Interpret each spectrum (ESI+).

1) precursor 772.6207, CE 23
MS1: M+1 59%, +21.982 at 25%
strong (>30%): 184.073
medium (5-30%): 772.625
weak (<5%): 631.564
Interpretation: Probably PC O-36:2, C44H86NO7P, as [M+H]+. It comes off at 492 s.
Annotated peaks: 184.073: C5H15NO4P+; 772.625: precursor

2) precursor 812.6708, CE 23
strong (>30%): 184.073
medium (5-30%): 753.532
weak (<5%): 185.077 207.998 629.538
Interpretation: Probably SM 42:3;O2, C47H91N2O6P, as [M+H]+. What was isolated is the M+1 isotope of that ion. The spectrum may be mixed. It comes off at 491 s.

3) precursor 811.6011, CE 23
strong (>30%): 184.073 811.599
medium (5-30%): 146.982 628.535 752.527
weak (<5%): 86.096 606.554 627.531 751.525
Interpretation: Probably PC 38:4, C46H84NO8P, as [M+H]+. What was isolated is the M+1 isotope of that ion. The spectrum may be mixed. It comes off at 492 s.

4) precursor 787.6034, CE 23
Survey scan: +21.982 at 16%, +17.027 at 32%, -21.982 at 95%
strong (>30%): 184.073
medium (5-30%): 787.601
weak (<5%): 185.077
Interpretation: Composition C44H85NO8P+; not identified further. Class: Glycerophospholipids. What was isolated is the M+1 isotope of that ion. It comes off at 490 s.

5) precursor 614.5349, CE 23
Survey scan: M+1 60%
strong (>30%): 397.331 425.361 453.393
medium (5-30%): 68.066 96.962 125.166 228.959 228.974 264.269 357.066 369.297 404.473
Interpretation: Composition C36H72NO6+; not identified further. Class: Glycerolipids. A better scan would help confirm this. It comes off at 486 s.
Annotated peaks: 264.269: C18H34N+; 397.331: C24H45O4+; 425.361: C26H49O4+ (loss of C10H23NO2); 453.393: C28H53O4+ (loss of C8H19NO2)

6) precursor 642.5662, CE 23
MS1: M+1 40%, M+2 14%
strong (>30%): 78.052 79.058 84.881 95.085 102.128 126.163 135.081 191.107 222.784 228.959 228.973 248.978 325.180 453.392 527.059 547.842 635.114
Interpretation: Ion formula probably C38H76NO6+. It comes off at 482 s.

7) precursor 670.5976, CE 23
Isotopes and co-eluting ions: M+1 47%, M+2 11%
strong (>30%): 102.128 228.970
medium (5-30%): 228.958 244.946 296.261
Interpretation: Composition C40H80NO6+; not identified further. Class: Glycerolipids. A better scan would help confirm this. It comes off at 482 s.

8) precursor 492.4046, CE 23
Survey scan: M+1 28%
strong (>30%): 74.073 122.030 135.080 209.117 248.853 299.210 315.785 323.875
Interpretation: Ion formula probably C30H54NO4+. It comes off at 476 s.
Annotated peaks: 135.080: C9H11O+; 209.117: C12H17O3+

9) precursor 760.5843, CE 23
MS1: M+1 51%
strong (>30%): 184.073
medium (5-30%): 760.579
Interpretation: Ion C42H83NO8P+, likely [M+H]+ of C42H82NO8P; structure open. Class: Glycerophospholipids. A better scan would help confirm this. It comes off at 497 s.
Annotated peaks: 184.073: C5H15NO4P+; 760.579: precursor

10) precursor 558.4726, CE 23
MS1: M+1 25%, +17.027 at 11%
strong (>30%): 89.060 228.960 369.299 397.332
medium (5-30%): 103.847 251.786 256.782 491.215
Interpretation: Ion formula probably C32H64NO6+. It comes off at 493 s.
Annotated peaks: 369.299: C22H41O4+ (loss of C10H23NO2); 397.332: C24H45O4+ (loss of C8H19NO2)

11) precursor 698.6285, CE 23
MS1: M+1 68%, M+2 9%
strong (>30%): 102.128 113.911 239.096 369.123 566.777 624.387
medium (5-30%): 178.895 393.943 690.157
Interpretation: Ion formula probably C42H84NO6+. It comes off at 483 s.

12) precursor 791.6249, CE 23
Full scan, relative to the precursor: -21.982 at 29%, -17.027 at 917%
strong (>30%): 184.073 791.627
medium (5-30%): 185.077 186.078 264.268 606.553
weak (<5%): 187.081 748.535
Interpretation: A weak lead: PE 38:1, C43H84NO8P, [M+NH4]+. This ion alone may not settle the call. It comes off at 495 s.
Annotated peaks: 184.073: C5H15NO4P+; 264.268: C18H34N+; 791.627: precursor

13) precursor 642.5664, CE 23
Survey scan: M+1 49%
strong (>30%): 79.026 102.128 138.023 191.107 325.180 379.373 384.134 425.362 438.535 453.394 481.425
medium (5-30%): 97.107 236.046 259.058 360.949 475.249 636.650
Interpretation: Ion formula probably C38H76NO6+. It comes off at 493 s.
Annotated peaks: 191.107: C12H15O2+; 425.362: C26H49O4+; 453.394: C28H53O4+ (loss of C10H23NO2); 481.425: C30H57O4+ (loss of C8H19NO2)

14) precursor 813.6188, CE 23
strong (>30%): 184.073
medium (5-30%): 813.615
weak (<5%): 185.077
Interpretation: [M+H]+ of PC 38:3, C46H86NO8P. What was isolated is the M+1 isotope of that ion. The spectrum may be mixed. It comes off at 496 s.

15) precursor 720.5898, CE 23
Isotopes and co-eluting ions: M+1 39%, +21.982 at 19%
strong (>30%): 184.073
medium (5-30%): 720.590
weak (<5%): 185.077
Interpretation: Probably PC O-32:0, C40H82NO7P, as [M+H]+. It comes off at 481 s.
Annotated peaks: 184.073: C5H15NO4P+; 720.590: precursor

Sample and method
Organism or sample type: Homo sapiens
MS platform: Thermo Orbitrap Exploris 240
Preparation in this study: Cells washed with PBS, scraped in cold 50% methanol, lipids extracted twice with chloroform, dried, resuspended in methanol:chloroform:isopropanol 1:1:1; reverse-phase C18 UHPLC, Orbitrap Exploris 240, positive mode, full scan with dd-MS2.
Material: cultured fibroblast cells
Strain: HFF-hTERT fibroblasts
Treatment: mock infection
Time: 24 hours post infection
Data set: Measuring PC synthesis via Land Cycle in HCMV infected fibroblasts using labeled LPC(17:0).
